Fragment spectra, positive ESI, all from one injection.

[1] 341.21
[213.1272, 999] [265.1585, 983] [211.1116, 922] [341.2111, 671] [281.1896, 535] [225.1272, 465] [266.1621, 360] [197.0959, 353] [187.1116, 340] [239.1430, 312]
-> Unknown. RT = 379 s

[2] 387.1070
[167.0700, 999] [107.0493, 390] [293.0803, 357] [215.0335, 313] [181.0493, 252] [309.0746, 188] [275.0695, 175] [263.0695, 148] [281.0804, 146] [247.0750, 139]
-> Fragments with one fitting formula: 107.0493 C7H7O+. RT = 439 s

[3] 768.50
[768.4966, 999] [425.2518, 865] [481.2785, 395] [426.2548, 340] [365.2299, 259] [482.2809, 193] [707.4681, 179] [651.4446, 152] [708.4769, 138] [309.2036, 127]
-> No annotation. RT = 446 s

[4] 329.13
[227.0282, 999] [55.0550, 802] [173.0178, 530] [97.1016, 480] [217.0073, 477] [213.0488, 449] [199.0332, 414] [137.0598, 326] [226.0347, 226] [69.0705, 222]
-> Fragments with one fitting formula: 97.1016 C7H13+, 69.0705 C5H9+. RT = 428 s

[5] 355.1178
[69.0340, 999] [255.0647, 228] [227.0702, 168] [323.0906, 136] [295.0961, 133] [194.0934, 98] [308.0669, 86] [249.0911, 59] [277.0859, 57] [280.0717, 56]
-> Fragments with one fitting formula: 69.0340 C4H5O+. RT = 436 s

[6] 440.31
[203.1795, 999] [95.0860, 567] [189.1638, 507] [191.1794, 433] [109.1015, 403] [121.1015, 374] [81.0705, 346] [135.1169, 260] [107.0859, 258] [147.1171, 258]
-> Fragments with one fitting formula: 109.1015 C8H13+, 107.0859 C8H11+, 95.0860 C7H11+, 81.0705 C6H9+. RT = 420 s

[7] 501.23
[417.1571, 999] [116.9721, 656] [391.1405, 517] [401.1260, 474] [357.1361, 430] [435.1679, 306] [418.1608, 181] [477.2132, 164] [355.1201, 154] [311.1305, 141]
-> Not annotated. RT = 372 s

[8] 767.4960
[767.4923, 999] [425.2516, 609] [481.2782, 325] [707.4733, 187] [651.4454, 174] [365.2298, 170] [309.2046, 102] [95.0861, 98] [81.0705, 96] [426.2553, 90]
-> Fragments with one fitting formula: 95.0861 C7H11+. RT = 446 s

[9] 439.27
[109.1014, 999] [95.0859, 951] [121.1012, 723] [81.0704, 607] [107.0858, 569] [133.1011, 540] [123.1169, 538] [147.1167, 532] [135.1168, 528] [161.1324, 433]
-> Fragments with one fitting formula: 161.1324 C12H17+, 109.1014 C8H13+, 107.0858 C8H11+, 95.0859 C7H11+, 81.0704 C6H9+. RT = 389 s

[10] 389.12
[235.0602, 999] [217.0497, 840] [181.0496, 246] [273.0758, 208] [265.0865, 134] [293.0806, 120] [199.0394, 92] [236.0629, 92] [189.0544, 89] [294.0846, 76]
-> Unknown. RT = 447 s

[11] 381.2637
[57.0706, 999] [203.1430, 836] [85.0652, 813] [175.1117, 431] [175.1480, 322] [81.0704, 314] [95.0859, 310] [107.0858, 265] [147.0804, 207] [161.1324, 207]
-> Fragments with one fitting formula: 161.1324 C12H17+, 107.0858 C8H11+, 95.0859 C7H11+, 85.0652 C5H9O+, 81.0704 C6H9+. RT = 381 s

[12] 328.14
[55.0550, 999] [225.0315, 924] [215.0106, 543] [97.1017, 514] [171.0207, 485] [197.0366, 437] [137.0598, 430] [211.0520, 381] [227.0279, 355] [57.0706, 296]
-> Fragments with one fitting formula: 97.1017 C7H13+. RT = 430 s

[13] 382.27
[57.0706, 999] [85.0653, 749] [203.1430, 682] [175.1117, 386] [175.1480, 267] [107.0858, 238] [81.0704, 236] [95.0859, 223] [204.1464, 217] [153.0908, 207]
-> Fragments with one fitting formula: 107.0858 C8H11+, 95.0859 C7H11+, 85.0653 C5H9O+, 81.0704 C6H9+. RT = 381 s

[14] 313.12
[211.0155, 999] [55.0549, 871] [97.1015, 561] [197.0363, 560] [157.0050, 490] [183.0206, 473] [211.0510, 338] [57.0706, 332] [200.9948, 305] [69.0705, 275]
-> Fragments with one fitting formula: 97.1015 C7H13+, 69.0705 C5H9+. RT = 369 s

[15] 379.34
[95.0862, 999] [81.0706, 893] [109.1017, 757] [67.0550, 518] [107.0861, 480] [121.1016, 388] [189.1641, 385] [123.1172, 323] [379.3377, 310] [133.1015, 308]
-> Fragments with one fitting formula: 109.1017 C8H13+, 107.0861 C8H11+, 95.0862 C7H11+. RT = 451 s

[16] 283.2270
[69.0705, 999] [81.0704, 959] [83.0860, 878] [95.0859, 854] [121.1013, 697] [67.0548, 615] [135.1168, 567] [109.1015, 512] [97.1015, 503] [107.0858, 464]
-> Fragments with one fitting formula: 109.1015 C8H13+, 107.0858 C8H11+, 97.1015 C7H13+, 95.0859 C7H11+, 83.0860 C6H11+, 81.0704 C6H9+, 69.0705 C5H9+, 67.0548 C5H7+. RT = 377 s

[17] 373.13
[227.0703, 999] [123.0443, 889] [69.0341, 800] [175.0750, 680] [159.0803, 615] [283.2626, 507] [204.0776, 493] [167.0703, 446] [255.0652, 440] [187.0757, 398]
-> Fragments with one fitting formula: 123.0443 C7H7O2+, 69.0341 C4H5O+. RT = 435 s

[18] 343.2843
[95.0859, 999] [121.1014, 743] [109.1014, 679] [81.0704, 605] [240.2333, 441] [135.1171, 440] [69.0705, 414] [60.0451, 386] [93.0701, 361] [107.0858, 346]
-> Fragments with one fitting formula: 109.1014 C8H13+, 107.0858 C8H11+, 95.0859 C7H11+, 93.0701 C7H9+, 81.0704 C6H9+, 69.0705 C5H9+. RT = 402 s

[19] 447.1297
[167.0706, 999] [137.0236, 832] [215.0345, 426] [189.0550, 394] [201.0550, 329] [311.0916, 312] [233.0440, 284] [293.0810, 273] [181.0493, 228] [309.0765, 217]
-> Fragments with one fitting formula: 167.0706 C9H11O3+. RT = 445 s

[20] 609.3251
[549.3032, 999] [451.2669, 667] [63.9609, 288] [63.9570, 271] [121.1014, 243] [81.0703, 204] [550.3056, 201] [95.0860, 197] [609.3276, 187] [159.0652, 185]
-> Fragments with one fitting formula: 159.0652 C7H11O4+, 95.0860 C7H11+, 81.0703 C6H9+. RT = 397 s

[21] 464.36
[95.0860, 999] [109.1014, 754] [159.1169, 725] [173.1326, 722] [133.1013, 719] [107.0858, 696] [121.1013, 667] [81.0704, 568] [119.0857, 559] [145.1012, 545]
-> Fragments with one fitting formula: 173.1326 C13H17+, 159.1169 C12H15+, 145.1012 C11H13+, 119.0857 C9H11+, 109.1014 C8H13+, 107.0858 C8H11+, 95.0860 C7H11+, 81.0704 C6H9+. RT = 414 s

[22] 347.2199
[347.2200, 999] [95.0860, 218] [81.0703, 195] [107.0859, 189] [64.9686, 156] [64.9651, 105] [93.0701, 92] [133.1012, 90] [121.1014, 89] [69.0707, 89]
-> Fragments with one fitting formula: 107.0859 C8H11+, 95.0860 C7H11+, 93.0701 C7H9+, 81.0703 C6H9+. RT = 394 s

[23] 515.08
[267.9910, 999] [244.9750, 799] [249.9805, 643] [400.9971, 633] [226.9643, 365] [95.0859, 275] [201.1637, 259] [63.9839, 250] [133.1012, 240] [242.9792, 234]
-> Fragments with one fitting formula: 95.0859 C7H11+. RT = 376 s

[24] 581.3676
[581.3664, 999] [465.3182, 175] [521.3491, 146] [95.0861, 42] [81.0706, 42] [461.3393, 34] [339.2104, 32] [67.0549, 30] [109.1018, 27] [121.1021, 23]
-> Fragments with one fitting formula: 109.1018 C8H13+, 95.0861 C7H11+. RT = 416 s

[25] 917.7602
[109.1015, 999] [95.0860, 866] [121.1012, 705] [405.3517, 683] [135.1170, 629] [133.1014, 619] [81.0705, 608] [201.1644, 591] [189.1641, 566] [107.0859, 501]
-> Fragments with one fitting formula: 109.1015 C8H13+, 107.0859 C8H11+, 95.0860 C7H11+, 81.0705 C6H9+. RT = 443 s

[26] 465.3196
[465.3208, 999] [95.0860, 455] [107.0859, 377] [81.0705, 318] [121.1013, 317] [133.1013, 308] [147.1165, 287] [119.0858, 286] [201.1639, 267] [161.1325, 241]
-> Fragments with one fitting formula: 161.1325 C12H17+, 119.0858 C9H11+, 107.0859 C8H11+, 95.0860 C7H11+, 81.0705 C6H9+. RT = 407 s

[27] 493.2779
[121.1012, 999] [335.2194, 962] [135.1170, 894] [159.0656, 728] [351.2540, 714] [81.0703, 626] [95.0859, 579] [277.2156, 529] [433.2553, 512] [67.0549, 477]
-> Fragments with one fitting formula: 159.0656 C7H11O4+, 95.0859 C7H11+, 81.0703 C6H9+. RT = 387 s

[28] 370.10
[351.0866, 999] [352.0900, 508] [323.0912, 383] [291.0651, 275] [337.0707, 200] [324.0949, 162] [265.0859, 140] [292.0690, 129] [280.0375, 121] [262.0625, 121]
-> No annotation. RT = 433 s

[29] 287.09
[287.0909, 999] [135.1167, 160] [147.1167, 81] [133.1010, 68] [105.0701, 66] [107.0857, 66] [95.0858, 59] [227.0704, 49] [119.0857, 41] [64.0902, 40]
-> Fragments with one fitting formula: 119.0857 C9H11+, 107.0857 C8H11+, 105.0701 C8H9+, 95.0858 C7H11+. RT = 369 s

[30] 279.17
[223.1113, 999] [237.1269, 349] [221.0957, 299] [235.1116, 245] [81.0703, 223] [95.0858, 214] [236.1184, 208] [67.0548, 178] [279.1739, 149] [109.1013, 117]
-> Fragments with one fitting formula: 109.1013 C8H13+, 95.0858 C7H11+, 81.0703 C6H9+, 67.0548 C5H7+. RT = 431 s

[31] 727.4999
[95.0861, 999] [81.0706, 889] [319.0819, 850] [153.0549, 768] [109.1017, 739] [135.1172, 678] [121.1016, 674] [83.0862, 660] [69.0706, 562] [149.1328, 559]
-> Fragments with one fitting formula: 153.0549 C8H9O3+, 149.1328 C11H17+, 109.1017 C8H13+, 95.0861 C7H11+, 83.0862 C6H11+. RT = 446 s

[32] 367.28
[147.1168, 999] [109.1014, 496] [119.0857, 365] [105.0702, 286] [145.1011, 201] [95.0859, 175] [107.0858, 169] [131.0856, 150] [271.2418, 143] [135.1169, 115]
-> Fragments with one fitting formula: 145.1011 C11H13+, 131.0856 C10H11+, 119.0857 C9H11+, 109.1014 C8H13+, 107.0858 C8H11+, 105.0702 C8H9+, 95.0859 C7H11+. RT = 367 s

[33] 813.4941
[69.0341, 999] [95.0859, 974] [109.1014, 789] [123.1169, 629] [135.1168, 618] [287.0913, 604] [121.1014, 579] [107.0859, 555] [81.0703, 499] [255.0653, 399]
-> Fragments with one fitting formula: 109.1014 C8H13+, 107.0859 C8H11+, 95.0859 C7H11+, 81.0703 C6H9+, 69.0341 C4H5O+. RT = 435 s

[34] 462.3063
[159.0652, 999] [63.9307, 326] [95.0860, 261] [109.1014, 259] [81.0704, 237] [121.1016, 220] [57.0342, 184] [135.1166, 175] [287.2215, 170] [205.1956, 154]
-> Fragments with one fitting formula: 159.0652 C7H11O4+, 109.1014 C8H13+, 95.0860 C7H11+, 81.0704 C6H9+. RT = 371 s

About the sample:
Source: Euphorbiaceae
Acquired on: Q-Exactive Plus
Preparation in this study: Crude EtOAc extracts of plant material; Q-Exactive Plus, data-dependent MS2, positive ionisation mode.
Extract: ethyl acetate
Setting: New Caledonia
Material: plant crude extract
Method: Q-Exactive Plus, ddMS2, positive mode
Data set: New Caledonian Euphorbiaceae part1
